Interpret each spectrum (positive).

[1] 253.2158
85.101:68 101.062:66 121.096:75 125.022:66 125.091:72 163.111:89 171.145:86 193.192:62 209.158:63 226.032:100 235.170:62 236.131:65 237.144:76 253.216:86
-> Tentative composition C16H29O2+. Much of the strong signal is not assigned to this ion. Eluted at 6.6 min.

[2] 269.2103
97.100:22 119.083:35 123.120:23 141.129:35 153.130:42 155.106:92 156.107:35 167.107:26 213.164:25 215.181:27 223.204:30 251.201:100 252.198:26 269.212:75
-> Tentative composition C16H29O3+. Much of the strong signal is not assigned to this ion. Eluted at 6.0 min.

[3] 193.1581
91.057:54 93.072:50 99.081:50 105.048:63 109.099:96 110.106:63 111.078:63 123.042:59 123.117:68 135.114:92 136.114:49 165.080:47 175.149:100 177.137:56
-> The ion is C13H21O+. Much of the strong signal is not assigned to this ion. Eluted at 6.0 min.

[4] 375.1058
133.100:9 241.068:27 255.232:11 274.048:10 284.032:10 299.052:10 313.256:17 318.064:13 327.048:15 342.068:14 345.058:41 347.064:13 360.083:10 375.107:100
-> No annotation. Eluted at 5.9 min.

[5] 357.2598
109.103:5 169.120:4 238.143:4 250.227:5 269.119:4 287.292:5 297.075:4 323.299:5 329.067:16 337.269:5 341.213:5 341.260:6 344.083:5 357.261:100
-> Tentative composition C18H38NaO5+. Another ion of the same compound would help confirm this. Eluted at 6.2 min.

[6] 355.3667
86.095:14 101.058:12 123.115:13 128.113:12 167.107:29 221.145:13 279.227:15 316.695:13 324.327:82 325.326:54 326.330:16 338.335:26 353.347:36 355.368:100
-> Not annotated. Eluted at 6.5 min.

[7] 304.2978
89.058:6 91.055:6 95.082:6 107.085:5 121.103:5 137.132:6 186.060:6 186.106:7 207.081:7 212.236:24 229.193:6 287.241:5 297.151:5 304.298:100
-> The ion is C21H38N+. This scan alone may not settle the call. Eluted at 6.0 min.

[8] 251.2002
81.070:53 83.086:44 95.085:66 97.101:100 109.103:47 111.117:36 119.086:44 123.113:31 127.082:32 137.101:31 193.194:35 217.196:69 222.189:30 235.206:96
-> The ion is C16H27O2+. Eluted at 6.0 min.

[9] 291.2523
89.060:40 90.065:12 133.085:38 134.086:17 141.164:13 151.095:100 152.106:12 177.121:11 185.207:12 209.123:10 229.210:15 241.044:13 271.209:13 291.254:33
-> C16H35O4+; most likely C16H34O4 as [M+H]+. No structure assigned. Much of the strong signal is not assigned to this ion. Eluted at 6.1 min.

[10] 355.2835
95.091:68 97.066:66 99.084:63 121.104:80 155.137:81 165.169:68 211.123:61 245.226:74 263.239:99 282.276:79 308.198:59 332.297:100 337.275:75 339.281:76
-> Tentative composition C21H39O4+. Much of the strong signal is not assigned to this ion. Eluted at 6.0 min.

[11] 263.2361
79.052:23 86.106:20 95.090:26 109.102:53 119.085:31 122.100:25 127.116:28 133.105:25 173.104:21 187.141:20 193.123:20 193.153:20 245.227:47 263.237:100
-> Tentative composition C18H31O+. Much of the strong signal is not assigned to this ion. Eluted at 6.3 min.

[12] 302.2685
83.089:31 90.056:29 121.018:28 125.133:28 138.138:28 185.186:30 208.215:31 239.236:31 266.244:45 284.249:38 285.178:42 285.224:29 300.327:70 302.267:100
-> The ion is C17H36NO3+. This scan alone may not settle the call. Eluted at 6.5 min.

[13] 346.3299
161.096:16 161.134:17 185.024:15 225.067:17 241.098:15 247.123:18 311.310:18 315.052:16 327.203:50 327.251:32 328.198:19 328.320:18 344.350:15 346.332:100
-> Neutral losses: H2O to 328.320. Eluted at 6.1 min.

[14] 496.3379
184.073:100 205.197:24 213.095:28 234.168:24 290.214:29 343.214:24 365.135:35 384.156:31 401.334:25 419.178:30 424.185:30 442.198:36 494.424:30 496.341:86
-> No confident match or formula. Eluted at 6.0 min.

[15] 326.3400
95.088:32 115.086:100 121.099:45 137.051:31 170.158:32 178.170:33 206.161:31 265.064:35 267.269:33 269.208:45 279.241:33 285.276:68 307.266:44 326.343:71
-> Low-mass fragments fit 115.086 C5H11N2O+. Eluted at 6.4 min.

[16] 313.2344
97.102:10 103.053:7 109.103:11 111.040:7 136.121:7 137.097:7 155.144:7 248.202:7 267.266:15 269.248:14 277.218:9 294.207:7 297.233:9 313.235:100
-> Tentative composition C16H34NaO4+. Another ion of the same compound would help confirm this. Eluted at 6.1 min.

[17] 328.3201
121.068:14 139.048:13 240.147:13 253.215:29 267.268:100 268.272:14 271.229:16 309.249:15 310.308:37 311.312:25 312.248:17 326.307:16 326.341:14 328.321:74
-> The ion is C20H42NO2+. Eluted at 6.3 min.

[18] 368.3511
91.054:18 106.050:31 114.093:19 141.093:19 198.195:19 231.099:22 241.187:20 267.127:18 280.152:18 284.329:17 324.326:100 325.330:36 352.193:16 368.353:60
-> Tentative composition C23H46NO2+. Much of the strong signal is not assigned to this ion. Eluted at 6.5 min.

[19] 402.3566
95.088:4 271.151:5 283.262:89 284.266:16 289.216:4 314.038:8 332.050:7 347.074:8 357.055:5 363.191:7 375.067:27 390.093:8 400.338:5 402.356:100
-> Tentative composition C23H48NO4+. Eluted at 6.3 min.
Annotated peaks: 402.356 C23H48NO4+ (precursor); 283.262 C18H35O2+

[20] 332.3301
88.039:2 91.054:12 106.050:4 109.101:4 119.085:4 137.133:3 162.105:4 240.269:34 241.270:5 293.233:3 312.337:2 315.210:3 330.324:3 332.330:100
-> Tentatively Benzyl-dimethyl-tetradecylammonium, CCCCCCCCCCCCCC[N+](C)(C)Cc1ccccc1 or a related isomer (C23H42N, [M]+). Likely class: Benzene and substituted derivatives. Eluted at 6.4 min.
Annotated peaks: 332.330 C23H42N+ (precursor); 240.269 C16H34N+ loss of C7H8; 137.133 C10H17+; 119.085 C9H11+; 109.101 C8H13+; 91.054 C7H7+
Structure candidates, most likely first: Benzyl-dimethyl-tetradecylammonium, CCCCCCCCCCCCCC[N+](C)(C)Cc1ccccc1 as [M]+ (62%); Piptamine(antibiotic), CCCCCCCCCCCCCCCN(C)Cc1ccccc1 as [M+H]+ (6%); N-benzylhexadecan-1-amine, CCCCCCCCCCCCCCCCNCc1ccccc1 as [M+H]+ (6%); other (26%)

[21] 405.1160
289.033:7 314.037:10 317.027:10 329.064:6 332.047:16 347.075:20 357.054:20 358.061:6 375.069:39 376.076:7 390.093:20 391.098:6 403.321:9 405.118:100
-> Tentatively 5,7-Dihydroxy-3,6,8,3',4'-pentamethoxyflavone, COc1ccc(-c2oc3c(OC)c(O)c(OC)c(O)c3c(=O)c2OC)cc1OC or a related isomer (C20H20O9, [M+H]+). Likely class: Flavonoids. Eluted at 6.0 min.
Annotated peaks: 405.118 C20H21O9+ (precursor); 390.093 C19H18O9+•; 376.076 C18H16O9+•; 375.069 C18H15O9+ loss of C2H6; 347.075 C17H15O8+ loss of C3H6O; 329.064 C17H13O7+ loss of C3H8O2; 317.027 C15H9O8+ loss of C5H12O; 289.033 C14H9O7+
Structure candidates for C20H20O9 [M+H]+, most likely first: COc1ccc(-c2oc3c(OC)c(OC)c(O)c(O)c3c(=O)c2OC)cc1OC (16%); 5,7-Dihydroxy-3,6,8,3',4'-pentamethoxyflavone, COc1ccc(-c2oc3c(OC)c(O)c(OC)c(O)c3c(=O)c2OC)cc1OC (11%); 3,5-dihydroxy-6,7,8,3',4'-pentamethoxyflavone, COc1ccc(-c2oc3c(OC)c(OC)c(OC)c(O)c3c(=O)c2O)cc1OC (4%); other (69%)

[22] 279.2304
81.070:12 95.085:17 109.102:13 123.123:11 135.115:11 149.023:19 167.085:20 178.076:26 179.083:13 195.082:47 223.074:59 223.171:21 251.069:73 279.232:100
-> Tentative composition C18H31O2+. This scan alone may not settle the call. Much of the strong signal is not assigned to this ion. Eluted at 6.1 min.

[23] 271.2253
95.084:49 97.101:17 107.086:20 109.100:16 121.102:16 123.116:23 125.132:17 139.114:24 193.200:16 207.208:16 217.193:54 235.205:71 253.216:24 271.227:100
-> Tentative composition C16H31O3+. Eluted at 6.0 min.

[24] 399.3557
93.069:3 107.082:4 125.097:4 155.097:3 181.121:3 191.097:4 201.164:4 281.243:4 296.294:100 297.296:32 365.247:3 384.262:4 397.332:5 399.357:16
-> C23H47N2O3+; most likely C23H46N2O3 as [M+H]+. No structure assigned. This scan alone may not settle the call. Eluted at 6.0 min.
Annotated peaks: 399.357 C23H47N2O3+ (precursor); 296.294 C19H38NO+; 201.164 C15H21+
Structure candidates for C23H46N2O3 [M+H]+, most likely first: pendecamaine, CCCCCCCCCCCCCCCC(=O)NCCC[N+](C)(C)CC(=O)[O-] (36%); other (64%)

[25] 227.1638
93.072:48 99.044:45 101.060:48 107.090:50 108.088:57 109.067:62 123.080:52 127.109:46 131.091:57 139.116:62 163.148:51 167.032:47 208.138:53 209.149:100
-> The ion is C13H23O3+. Much of the strong signal is not assigned to this ion. Eluted at 6.0 min.

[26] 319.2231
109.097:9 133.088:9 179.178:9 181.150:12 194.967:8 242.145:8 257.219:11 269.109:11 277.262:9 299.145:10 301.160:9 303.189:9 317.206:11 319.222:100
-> The ion is C18H32NaO3+. Another ion of the same compound would help confirm this. Eluted at 6.6 min.

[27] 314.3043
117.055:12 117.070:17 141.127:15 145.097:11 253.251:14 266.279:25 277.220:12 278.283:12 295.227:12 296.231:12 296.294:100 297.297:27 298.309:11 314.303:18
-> Tentative composition C19H40NO2+. Eluted at 6.0 min.

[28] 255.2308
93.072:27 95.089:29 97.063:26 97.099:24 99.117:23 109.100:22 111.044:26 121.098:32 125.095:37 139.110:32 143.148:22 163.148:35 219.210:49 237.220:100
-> The ion is C16H31O2+. Much of the strong signal is not assigned to this ion. Eluted at 6.3 min.

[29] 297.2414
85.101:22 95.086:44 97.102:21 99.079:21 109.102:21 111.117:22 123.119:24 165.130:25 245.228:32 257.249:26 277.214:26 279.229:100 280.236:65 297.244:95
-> The ion is C18H33O3+. Eluted at 6.5 min.

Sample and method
Species: Homo sapiens
Instrument: maXis
Sample: material: skin of right hand
Study: Amazon urbanization skin and environmental samples
